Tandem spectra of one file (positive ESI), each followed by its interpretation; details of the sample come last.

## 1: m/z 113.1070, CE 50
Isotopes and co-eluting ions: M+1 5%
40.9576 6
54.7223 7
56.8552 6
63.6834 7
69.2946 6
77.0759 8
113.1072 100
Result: Ion formula C6H13N2+; adduct and structure open. This scan alone may not settle the call. It comes off at 4.5 min.

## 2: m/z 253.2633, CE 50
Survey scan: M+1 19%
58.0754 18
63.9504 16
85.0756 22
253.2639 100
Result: Ion formula C16H33N2+; adduct and structure open. This scan alone may not settle the call. It comes off at 4.5 min.

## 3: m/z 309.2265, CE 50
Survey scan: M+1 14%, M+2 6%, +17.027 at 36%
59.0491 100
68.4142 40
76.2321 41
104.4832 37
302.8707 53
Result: Ion formula C15H33O6+; adduct and structure open. This scan alone may not settle the call. Some main peaks are unassigned, so the spectrum may be mixed. It comes off at 4.5 min.

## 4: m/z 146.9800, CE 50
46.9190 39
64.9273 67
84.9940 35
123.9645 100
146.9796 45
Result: Likely inorganic or metal-containing ion. Confidence 0.65. It comes off at 4.5 min.

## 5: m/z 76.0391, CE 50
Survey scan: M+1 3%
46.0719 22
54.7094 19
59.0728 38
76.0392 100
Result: Ion formula C2H6NO2+; adduct and structure open. This scan alone may not settle the call. It comes off at 4.5 min.

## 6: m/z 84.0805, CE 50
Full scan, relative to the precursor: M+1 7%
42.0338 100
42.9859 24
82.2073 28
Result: Ion formula C5H10N+; adduct and structure open. This scan alone may not settle the call. Confidence 0.98. It comes off at 4.5 min.
Ranked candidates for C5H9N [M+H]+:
  Isovaleronitrile, CC(C)CC#N: 0.07
  Pentanenitrile, CCCCC#N: 0.04
  none of these: 0.89
Peaks:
  42.0338 C2H4N+ (C3H6 lost)

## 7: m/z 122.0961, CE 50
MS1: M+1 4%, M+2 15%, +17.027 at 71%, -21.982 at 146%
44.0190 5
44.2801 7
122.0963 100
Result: Best ion formula, uncertain: C8H12N+. This scan alone may not settle the call. It comes off at 4.5 min.

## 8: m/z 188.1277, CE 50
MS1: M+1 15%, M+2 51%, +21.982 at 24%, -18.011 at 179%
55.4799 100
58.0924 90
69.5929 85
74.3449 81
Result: Best ion formula, uncertain: C9H18NO3+. This scan alone may not settle the call. Some main peaks are unassigned, so the spectrum may be mixed. It comes off at 4.5 min.

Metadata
Instrument: Thermo Orbitrap Exploris 240
This injection: run type: blank
Title: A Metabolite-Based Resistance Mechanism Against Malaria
